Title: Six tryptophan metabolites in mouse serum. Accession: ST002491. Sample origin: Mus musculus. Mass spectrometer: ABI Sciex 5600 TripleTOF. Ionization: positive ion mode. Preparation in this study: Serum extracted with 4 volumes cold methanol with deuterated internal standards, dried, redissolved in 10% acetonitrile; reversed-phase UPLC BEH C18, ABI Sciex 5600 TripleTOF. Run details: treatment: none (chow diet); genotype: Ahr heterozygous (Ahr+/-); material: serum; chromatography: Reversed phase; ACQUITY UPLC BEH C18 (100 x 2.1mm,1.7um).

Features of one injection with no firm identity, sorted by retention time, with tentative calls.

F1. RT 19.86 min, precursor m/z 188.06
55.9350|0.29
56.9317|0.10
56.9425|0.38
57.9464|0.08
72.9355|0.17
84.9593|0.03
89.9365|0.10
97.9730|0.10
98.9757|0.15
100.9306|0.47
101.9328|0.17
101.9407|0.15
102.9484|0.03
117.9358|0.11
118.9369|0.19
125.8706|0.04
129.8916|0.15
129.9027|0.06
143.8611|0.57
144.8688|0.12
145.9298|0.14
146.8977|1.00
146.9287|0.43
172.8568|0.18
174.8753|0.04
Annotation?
Reads as inorganic or metal-containing ion. (p = 0.80)

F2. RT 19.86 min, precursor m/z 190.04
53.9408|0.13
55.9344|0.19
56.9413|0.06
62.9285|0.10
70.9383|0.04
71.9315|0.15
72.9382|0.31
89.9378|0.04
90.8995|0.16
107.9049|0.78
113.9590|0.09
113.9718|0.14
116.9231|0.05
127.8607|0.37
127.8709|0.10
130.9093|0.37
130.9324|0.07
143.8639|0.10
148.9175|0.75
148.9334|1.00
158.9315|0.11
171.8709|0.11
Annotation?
Reads as inorganic or metal-containing ion. This scan alone may not settle the call. (p = 0.78)

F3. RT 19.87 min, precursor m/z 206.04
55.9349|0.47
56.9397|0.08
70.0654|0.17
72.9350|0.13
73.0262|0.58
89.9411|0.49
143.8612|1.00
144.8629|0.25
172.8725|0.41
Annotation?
Reads as inorganic or metal-containing ion. This scan alone may not settle the call. (p = 0.78)

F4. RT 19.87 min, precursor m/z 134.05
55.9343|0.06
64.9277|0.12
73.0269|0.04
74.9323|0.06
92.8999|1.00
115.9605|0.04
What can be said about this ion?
Reads as inorganic or metal-containing ion. (p = 0.80)

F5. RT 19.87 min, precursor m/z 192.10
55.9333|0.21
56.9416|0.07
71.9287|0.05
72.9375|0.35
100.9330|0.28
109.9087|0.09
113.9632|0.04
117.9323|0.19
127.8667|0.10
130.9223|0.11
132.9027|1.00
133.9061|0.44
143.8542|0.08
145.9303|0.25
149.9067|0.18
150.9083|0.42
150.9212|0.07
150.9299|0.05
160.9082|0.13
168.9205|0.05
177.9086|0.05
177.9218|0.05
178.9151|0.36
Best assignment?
Reads as inorganic or metal-containing ion. (p = 0.80)

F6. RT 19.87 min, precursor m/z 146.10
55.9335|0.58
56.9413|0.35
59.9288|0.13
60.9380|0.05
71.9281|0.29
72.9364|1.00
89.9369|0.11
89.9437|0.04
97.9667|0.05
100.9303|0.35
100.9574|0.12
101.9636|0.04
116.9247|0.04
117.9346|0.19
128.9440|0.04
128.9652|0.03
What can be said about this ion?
Reads as inorganic or metal-containing ion. (p = 0.80)

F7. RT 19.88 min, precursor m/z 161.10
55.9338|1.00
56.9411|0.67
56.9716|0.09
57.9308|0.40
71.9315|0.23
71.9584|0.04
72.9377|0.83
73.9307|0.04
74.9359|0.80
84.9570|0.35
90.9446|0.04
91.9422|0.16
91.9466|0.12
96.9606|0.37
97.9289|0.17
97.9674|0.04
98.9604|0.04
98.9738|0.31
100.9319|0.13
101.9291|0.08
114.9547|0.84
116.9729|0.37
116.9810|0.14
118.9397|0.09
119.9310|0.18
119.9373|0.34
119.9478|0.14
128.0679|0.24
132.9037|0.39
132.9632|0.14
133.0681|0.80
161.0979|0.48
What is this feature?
Reads as inorganic or metal-containing ion. (p = 0.80)

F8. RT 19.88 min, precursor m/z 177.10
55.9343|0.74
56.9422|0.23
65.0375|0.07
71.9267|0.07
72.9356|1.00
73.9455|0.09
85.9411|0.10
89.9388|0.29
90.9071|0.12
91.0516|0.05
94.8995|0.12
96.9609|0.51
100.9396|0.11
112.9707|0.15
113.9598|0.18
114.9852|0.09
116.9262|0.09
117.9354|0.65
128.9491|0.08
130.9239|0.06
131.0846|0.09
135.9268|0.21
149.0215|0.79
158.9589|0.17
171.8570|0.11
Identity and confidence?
Reads as inorganic or metal-containing ion. This scan alone may not settle the call. (p = 0.78)

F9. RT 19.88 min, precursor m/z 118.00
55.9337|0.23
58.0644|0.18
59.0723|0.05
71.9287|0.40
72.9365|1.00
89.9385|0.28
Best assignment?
Reads as inorganic or metal-containing ion. (p = 0.80)

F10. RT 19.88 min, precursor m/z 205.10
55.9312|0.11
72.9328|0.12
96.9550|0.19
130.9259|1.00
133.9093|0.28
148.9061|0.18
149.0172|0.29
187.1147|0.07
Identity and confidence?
Reads as inorganic or metal-containing ion. (p = 0.80)

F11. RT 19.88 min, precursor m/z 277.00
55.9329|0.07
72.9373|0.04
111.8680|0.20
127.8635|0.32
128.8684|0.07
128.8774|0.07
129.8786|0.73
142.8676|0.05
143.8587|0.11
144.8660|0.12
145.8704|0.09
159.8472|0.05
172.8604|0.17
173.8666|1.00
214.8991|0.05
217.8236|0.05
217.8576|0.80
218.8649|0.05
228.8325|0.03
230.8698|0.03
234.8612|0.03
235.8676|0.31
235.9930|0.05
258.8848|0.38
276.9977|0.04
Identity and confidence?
Reads as inorganic or metal-containing ion. (p = 0.80)

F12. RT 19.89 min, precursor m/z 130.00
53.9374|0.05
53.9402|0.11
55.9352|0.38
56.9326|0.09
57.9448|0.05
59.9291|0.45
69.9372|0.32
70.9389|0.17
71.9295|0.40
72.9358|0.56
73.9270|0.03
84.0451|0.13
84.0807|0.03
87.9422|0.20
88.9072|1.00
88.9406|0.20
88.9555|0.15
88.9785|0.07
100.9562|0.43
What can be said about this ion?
Reads as inorganic or metal-containing ion. (p = 0.80)

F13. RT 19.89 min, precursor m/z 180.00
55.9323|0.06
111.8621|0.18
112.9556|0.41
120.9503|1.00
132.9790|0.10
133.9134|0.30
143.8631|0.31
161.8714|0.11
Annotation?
Reads as inorganic or metal-containing ion. This scan alone may not settle the call. (p = 0.78)

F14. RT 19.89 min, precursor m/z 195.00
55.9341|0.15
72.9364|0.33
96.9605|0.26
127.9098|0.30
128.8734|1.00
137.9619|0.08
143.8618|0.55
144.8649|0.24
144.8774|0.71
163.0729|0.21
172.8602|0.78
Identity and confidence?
Reads as inorganic or metal-containing ion. (p = 0.80)

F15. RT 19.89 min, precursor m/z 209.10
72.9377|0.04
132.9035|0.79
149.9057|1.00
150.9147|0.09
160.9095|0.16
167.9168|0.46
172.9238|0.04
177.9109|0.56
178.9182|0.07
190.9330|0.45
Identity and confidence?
Reads as inorganic or metal-containing ion. (p = 0.80)
